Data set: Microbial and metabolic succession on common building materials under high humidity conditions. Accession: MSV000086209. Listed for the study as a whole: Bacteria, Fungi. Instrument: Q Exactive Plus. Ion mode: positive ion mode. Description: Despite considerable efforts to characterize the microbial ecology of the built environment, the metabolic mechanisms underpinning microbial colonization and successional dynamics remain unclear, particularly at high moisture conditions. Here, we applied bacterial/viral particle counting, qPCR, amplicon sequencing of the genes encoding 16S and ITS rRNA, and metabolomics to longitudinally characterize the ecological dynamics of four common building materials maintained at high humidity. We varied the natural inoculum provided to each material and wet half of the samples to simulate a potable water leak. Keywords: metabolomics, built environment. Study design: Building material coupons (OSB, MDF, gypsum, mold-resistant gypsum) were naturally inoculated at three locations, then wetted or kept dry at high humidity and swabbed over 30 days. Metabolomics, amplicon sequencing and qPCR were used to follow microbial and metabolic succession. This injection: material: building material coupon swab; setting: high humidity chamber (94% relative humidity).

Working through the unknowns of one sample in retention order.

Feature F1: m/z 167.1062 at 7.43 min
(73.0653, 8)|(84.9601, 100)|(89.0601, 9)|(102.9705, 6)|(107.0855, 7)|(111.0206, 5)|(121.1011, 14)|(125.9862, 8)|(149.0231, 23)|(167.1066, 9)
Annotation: Ion C10H15O2+, likely [M+H]+ of C10H14O2; structure open. Much of the strong signal is not assigned to this ion.

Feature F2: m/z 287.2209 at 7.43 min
(69.0705, 99) <C5H9+>|(97.0287, 37) <C5H5O2+>|(107.0493, 36) <C7H7O+>|(111.1170, 97) <C8H15+>|(119.0854, 100) <C9H11+>|(135.0802, 36) <C9H11O+>|(169.1009, 39)|(187.1115, 33)|(215.1069, 31)|(233.1172, 26)
Annotation: Tentatively 2,2,4-Trimethyl-1,3-pentadienol diisobutyrate, CC(C)C(=O)OCC(C)(C)C(OC(=O)C(C)C)C(C)C (C16H30O4, [M+H]+). Likely class: Carboxylic acids and derivatives. Confidence 0.58.
Structure candidates for C16H30O4 [M+H]+, most likely first: 2,2,4-Trimethyl-1,3-pentadienol diisobutyrate, CC(C)C(=O)OCC(C)(C)C(OC(=O)C(C)C)C(C)C, p=0.58; 2,4,4-trimethylpentane-1,3-diyl bis(2-methylpropanoate), CC(C)C(=O)OCC(C)C(OC(=O)C(C)C)C(C)(C)C, p=0.04; not listed, p=0.38

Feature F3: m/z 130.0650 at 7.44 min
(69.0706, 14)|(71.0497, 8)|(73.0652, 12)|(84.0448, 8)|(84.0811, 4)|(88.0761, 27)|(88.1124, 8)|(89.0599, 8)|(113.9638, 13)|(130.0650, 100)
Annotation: Best ion formula, uncertain: C9H8N+. Possibly formed in the source.

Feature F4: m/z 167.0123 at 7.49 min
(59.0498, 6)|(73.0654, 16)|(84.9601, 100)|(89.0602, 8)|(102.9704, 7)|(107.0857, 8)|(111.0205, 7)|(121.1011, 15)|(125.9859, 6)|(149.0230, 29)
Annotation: Likely inorganic or metal-containing ion. This scan alone may not settle the call. Confidence 0.78.

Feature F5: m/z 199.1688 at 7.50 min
(69.0705, 100) <C5H9+>|(74.0970, 25)|(96.9611, 13)|(106.9921, 11)|(107.0859, 8) <C8H11+ (C4H12O2 lost)>|(111.1169, 49) <C8H15+ (C4H8O2 lost)>|(114.9717, 9)|(128.9506, 14)|(135.0807, 11)|(158.0028, 9)
Annotation: Ion C12H23O2+, likely [M+H]+ of C12H22O2; structure open. Confidence 0.87.

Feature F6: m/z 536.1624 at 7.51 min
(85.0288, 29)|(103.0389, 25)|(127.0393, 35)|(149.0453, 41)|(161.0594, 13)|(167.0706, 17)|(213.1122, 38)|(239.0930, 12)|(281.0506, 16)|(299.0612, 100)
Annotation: Fragments with one fitting formula: 127.0393 C6H7O3+, 103.0389 C4H7O3+, 85.0288 C4H5O2+.

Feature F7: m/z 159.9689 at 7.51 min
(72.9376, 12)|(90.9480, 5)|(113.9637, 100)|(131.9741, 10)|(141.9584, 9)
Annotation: Likely inorganic or metal-containing ion. Confidence 0.80.

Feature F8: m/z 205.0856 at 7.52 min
(57.0704, 10) <C4H9+>|(81.0703, 8) <C6H9+>|(87.0444, 13) <C4H7O2+>|(95.0858, 8)|(123.0803, 11) <C8H11O+ (C4H2O2 lost)>|(149.0229, 100) <C8H5O3+ (C4H8 lost)>|(163.9399, 11)|(169.0858, 7)|(187.0959, 7)|(205.0858, 10) <precursor>
Annotation: Tentatively Monobutyl phthalate, CCCCOC(=O)c1ccccc1C(=O)O (C12H14O4, [M+H-H2O]+). Confidence 0.62.
Structure candidates for C12H14O4 [M+H-H2O]+, most likely first: Monobutyl phthalate, CCCCOC(=O)c1ccccc1C(=O)O, p=0.62; not listed, p=0.38
